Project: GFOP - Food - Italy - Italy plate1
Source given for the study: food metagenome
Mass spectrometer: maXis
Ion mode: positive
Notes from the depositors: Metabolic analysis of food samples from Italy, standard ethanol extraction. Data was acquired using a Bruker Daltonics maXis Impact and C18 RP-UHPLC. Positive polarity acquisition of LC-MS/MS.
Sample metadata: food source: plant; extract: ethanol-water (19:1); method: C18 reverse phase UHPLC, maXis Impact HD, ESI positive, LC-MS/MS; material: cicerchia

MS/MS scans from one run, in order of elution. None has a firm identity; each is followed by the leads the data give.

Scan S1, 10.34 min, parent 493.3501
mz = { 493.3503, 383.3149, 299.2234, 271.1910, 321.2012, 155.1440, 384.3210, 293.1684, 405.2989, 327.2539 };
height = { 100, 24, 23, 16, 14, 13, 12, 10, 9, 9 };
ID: Ion C27H50NaO6+, likely [M+Na]+ of C27H50O6; structure open.
Peak assignments: 493.3503 C27H50NaO6+ precursor; 327.2539 C19H35O4+; 321.2012 C17H30NaO4+; 271.1910 C15H27O4+

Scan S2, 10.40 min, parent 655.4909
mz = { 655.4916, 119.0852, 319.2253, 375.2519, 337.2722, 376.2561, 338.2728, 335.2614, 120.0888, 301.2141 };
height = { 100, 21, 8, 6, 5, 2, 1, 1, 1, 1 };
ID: Tentative composition C39H68NaO6+.
Peak assignments: 655.4916 C39H68NaO6+ precursor; 119.0852 C9H11+

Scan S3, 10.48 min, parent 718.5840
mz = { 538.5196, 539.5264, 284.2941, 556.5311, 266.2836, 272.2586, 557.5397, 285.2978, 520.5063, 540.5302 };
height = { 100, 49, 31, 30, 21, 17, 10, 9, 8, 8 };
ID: Probably HexCer 34:0;O3, C40H79NO9, as [M+H]+.
Peak assignments: 556.5311 C34H70NO4+; 538.5196 C34H68NO3+; 520.5063 C34H66NO2+; 284.2941 C18H38NO+; 272.2586 C16H34NO2+; 266.2836 C18H36N+

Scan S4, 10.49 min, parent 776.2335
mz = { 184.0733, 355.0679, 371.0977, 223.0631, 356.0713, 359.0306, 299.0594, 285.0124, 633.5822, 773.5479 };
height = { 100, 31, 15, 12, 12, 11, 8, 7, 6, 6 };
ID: Reads as siloxane background ion.

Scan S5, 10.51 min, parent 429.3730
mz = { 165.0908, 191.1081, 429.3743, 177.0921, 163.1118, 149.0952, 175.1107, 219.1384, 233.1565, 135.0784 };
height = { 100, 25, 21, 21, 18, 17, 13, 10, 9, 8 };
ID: Ion formula C29H49O2+; adduct and structure open. This scan alone may not settle the call.
Peak assignments: 429.3743 C29H49O2+ precursor; 219.1384 C14H19O2+; 175.1107 C12H15O+; 165.0908 C10H13O2+; 163.1118 C11H15O+; 149.0952 C10H13O+
Chance of each structure for C29H48O2 [M+H]+: C=C(C)CCCC(C)CCCC(C)CCCC1(C)CCc2c(C)c(O)c(C)c(C)c2O1 (0.30); C=C(C)C(CCC(C)CCCC(C)C)CCC1(C)CCc2c(C)c(O)c(C)c(C)c2O1 (0.03); none of these (0.67)

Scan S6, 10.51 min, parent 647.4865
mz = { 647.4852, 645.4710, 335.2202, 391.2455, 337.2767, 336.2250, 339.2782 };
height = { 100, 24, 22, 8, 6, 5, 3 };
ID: Ion C37H68NaO7+, likely [M+Na]+ of C37H68O7; structure open.

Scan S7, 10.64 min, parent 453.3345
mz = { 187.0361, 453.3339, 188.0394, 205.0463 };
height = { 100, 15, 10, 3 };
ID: Tentative composition C28H46NaO3+.
Peak assignments: 453.3339 C28H46NaO3+ precursor; 187.0361 C9H8NaO3+
Chance of each structure for C28H46O3 [M+Na]+: Cc1c(O)cc2c(c1C=O)OC(C)(CCCC(C)CCCC(C)CCCC(C)C)CC2 (0.11); Cc1cc(O)c(C=O)c2c1OC(C)(CCCC(C)CCCC(C)CCCC(C)C)CC2 (0.10); CC(=O)c1c(O)ccc2c1OC(C)(CCCC(C)CCCC(C)CCCC(C)C)CC2 (0.06); CC(=O)c1cc2c(cc1O)OC(C)(CCCC(C)CCCC(C)CCCC(C)C)CC2 (0.04); none of these (0.69)

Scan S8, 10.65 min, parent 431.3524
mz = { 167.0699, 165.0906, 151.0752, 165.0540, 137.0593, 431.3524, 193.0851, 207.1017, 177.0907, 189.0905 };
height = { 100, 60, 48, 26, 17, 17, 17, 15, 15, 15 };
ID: Ion C28H47O3+, likely [M+H]+ of C28H46O3; structure open.
Peak assignments: 431.3524 C28H47O3+ precursor; 207.1017 C12H15O3+; 193.0851 C11H13O3+; 189.0905 C12H13O2+; 177.0907 C11H13O2+; 167.0699 C9H11O3+; 165.0906 C10H13O2+; 165.0540 C9H9O3+; 151.0752 C9H11O2+; 137.0593 C8H9O2+
Chance of each structure for C28H46O3 [M+H]+: CC1=C(C)C2=C(CCC(C)(CCCC(C)CCCC(C)CCCC(C)C)O2)C(=O)C1=O (0.11); CC(=CCC1=C(O)C(C)=C(C)C(=O)C1=O)CCCC(C)CCCC(C)CCCC(C)C (0.06); Cc1c(O)cc2c(c1C)OC(C)(CCCC(C)CCCC(C)CCCC(C)C)CC2=O (0.05); Cc1c(O)cc2c(c1C=O)OC(C)(CCCC(C)CCCC(C)CCCC(C)C)CC2 (0.03); none of these (0.75)

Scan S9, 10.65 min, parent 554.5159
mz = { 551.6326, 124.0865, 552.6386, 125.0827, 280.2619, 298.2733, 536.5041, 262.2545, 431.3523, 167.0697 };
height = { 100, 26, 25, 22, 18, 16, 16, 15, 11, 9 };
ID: Ion formula C34H68NO4+; adduct and structure open. Some main peaks are unassigned, so the spectrum may be mixed.

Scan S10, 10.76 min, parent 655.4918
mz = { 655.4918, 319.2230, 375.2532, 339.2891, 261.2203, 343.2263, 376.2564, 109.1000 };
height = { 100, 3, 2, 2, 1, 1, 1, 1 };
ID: Ion C39H68NaO6+, likely [M+Na]+ of C39H68O6; structure open. This scan alone may not settle the call.
Peak assignments: 655.4918 C39H68NaO6+ precursor; 375.2532 C23H35O4+; 343.2263 C22H31O3+; 339.2891 C21H39O3+; 319.2230 C18H32NaO3+; 261.2203 C18H29O+; 109.1000 C8H13+

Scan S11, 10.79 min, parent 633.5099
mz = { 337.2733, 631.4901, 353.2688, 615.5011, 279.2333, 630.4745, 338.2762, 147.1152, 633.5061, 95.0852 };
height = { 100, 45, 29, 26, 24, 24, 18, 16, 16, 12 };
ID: Ion C39H69O6+, likely [M+H]+ of C39H68O6; structure open.
Peak assignments: 633.5061 C39H69O6+ precursor; 615.5011 C39H67O5+ (H2O lost); 353.2688 C21H37O4+; 337.2733 C21H37O3+; 95.0852 C7H11+

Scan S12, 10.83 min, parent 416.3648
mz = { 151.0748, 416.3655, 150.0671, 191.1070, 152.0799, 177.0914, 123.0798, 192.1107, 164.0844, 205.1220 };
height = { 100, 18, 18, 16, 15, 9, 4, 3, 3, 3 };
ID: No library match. Formula candidates: C24H51NO2P+ (75% of fragment height).

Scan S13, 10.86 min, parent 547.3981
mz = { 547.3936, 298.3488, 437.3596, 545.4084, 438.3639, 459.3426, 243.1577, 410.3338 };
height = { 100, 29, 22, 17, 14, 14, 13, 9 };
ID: Ion formula C31H56NaO6+; adduct and structure open.

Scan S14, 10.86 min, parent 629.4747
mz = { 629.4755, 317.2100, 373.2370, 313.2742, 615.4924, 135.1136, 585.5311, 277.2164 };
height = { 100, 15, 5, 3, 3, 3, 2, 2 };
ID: Tentative composition C37H66NaO6+.
Peak assignments: 629.4755 C37H66NaO6+ precursor; 313.2742 C19H37O3+; 277.2164 C18H29O2+

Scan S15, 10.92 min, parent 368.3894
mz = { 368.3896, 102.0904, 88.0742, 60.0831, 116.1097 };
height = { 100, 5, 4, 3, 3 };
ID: Tentative composition C24H50NO+.

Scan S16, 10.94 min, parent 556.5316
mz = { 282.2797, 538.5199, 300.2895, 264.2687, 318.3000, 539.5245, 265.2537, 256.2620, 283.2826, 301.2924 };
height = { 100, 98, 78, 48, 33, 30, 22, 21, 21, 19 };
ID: Probably Cer 34:0;O3, C34H69NO4, as [M+H]+.
Peak assignments: 538.5199 C34H68NO3+ (H2O lost); 318.3000 C18H40NO3+; 300.2895 C18H38NO2+; 282.2797 C18H36NO+; 265.2537 C18H33O+; 264.2687 C18H34N+; 256.2620 C16H34NO+

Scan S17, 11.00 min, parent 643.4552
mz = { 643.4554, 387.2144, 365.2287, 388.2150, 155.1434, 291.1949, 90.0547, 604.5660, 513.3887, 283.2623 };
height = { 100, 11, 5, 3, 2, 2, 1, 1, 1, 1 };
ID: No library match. Formula: undetermined. Small ions: 155.1434 C10H19O+, 90.0547 C3H8NO2+.

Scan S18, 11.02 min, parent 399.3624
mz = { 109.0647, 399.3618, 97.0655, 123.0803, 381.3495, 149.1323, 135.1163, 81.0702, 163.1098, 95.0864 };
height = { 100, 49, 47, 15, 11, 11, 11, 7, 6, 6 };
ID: [M+H]+ of C28H46O; best candidate, uncertain: campest-4-en-3-one, CC(C)C(C)CCC(C)C1CCC2C3CCC4=CC(=O)CCC4(C)C3CCC12C. Likely class: Steroids and steroid derivatives.
Peak assignments: 399.3618 C28H47O+ precursor; 381.3495 C28H45+ (H2O lost); 149.1323 C11H17+; 135.1163 C10H15+; 123.0803 C8H11O+; 109.0647 C7H9O+; 97.0655 C6H9O+; 81.0702 C6H9+
Chance of each structure for C28H46O [M+H]+: campest-4-en-3-one, CC(C)C(C)CCC(C)C1CCC2C3CCC4=CC(=O)CCC4(C)C3CCC12C (0.69); CCC(C)CCCC(C)C1CCC2C3CCC4=CC(=O)CCC4(C)C3CCC12C (0.03); none of these (0.28)

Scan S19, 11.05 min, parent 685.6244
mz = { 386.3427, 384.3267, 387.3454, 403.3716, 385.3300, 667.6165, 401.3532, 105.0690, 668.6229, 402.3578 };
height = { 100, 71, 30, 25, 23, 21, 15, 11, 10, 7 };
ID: Tentative composition C44H81N2O3+.
Peak assignments: 667.6165 C44H79N2O2+ (H2O lost); 401.3532 C26H45N2O+; 386.3427 C26H44NO+; 384.3267 C26H42NO+; 105.0690 C8H9+
Chance of each structure for C44H80N2O3 [M+H]+: CCCCCCCCCCCCCCCCCC(=O)NCc1cccc(CNC(=O)CCCCCCCCCCC(O)CCCCCC)c1 (0.26); none of these (0.74)

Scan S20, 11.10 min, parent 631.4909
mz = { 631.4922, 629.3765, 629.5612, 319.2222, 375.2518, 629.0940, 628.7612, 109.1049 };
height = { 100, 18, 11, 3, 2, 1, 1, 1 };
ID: Ion formula C37H68NaO6+; adduct and structure open. This scan alone may not settle the call.

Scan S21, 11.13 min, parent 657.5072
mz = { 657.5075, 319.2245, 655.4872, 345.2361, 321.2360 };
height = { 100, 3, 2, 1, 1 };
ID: Ion formula C39H70NaO6+; adduct and structure open. This scan alone may not settle the call.

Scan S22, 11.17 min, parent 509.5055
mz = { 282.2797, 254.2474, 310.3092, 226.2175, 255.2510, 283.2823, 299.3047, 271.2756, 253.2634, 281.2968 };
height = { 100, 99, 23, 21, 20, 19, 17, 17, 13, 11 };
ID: [M+H]+ of C32H64N2O2; a weak lead is N-[2-(tetradecanoylamino)ethyl]hexadecanamide, CCCCCCCCCCCCCCCC(=O)NCCNC(=O)CCCCCCCCCCCCC or something close to it.
Peak assignments: 310.3092 C20H40NO+; 299.3047 C18H39N2O+; 282.2797 C18H36NO+; 271.2756 C16H35N2O+; 254.2474 C16H32NO+; 253.2634 C16H33N2+; 226.2175 C14H28NO+
Chance of each structure for C32H64N2O2 [M+H]+: N-[2-(tetradecanoylamino)ethyl]hexadecanamide, CCCCCCCCCCCCCCCC(=O)NCCNC(=O)CCCCCCCCCCCCC (0.50); none of these (0.50)

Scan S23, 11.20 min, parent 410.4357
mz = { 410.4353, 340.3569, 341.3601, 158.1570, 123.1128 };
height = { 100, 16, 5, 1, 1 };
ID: Ion C27H56NO+, likely [M+H]+ of C27H55NO; structure open.
Peak assignments: 410.4353 C27H56NO+ precursor; 340.3569 C22H46NO+ (C5H10 lost)
Chance of each structure for C27H55NO [M+H]+: N-[(2R)-2-methylbutyl]docosanamide, CCCCCCCCCCCCCCCCCCCCCC(=O)NCC(C)CC (0.14); N-pentyldocosanamide, CCCCCCCCCCCCCCCCCCCCCC(=O)NCCCCC (0.08); CCCCCCCCCCCCCCCCCCCCCC(=O)NCCC(C)C (in silico) (0.04); none of these (0.74)

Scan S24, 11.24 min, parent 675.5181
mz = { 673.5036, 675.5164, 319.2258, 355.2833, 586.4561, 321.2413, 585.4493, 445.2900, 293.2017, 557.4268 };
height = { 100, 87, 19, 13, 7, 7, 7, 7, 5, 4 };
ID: Tentative composition C39H72NaO7+. This ion alone may not settle the call.

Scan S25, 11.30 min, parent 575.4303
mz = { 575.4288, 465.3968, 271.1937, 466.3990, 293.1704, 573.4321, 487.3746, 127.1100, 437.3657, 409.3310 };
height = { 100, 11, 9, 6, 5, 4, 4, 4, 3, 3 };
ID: Ion formula C33H60NaO6+; adduct and structure open. This scan alone may not settle the call.

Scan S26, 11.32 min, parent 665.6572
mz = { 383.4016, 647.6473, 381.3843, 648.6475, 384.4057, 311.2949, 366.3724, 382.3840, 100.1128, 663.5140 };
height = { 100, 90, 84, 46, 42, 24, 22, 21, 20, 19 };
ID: Ion C42H85N2O3+, likely [M+H]+ of C42H84N2O3; structure open.
Peak assignments: 647.6473 C42H83N2O2+ (H2O lost); 381.3843 C24H49N2O+; 366.3724 C24H48NO+; 311.2949 C20H39O2+; 100.1128 C6H14N+
Chance of each structure for C42H84N2O3 [M+H]+: CCCCCCCCCCCCCCCCCC(=O)NCCCCCCNC(=O)CCCCCCCCCCC(O)CCCCCC (in silico) (0.19); none of these (0.81)

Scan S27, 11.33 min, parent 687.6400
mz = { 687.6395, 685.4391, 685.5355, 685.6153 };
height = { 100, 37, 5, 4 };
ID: Ion formula C42H84N2NaO3+; adduct and structure open. This ion alone may not settle the call.

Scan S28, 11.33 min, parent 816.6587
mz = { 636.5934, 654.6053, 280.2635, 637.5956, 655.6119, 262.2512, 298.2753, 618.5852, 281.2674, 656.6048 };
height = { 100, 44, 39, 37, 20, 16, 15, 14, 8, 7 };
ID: Tentatively the lipid HexCer 40:1;O4 (C46H89NO10, [M+H]+).
Peak assignments: 654.6053 C40H80NO5+; 636.5934 C40H78NO4+; 298.2753 C18H36NO2+; 280.2635 C18H34NO+; 262.2512 C18H32N+

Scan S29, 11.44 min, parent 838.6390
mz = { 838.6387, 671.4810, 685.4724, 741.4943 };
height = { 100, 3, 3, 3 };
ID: Tentative composition C46H89NNaO10+. This ion alone may not settle the call.

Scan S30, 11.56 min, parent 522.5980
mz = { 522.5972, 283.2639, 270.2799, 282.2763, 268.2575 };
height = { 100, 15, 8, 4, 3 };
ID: Tentative composition C36H76N+. This scan alone may not settle the call.
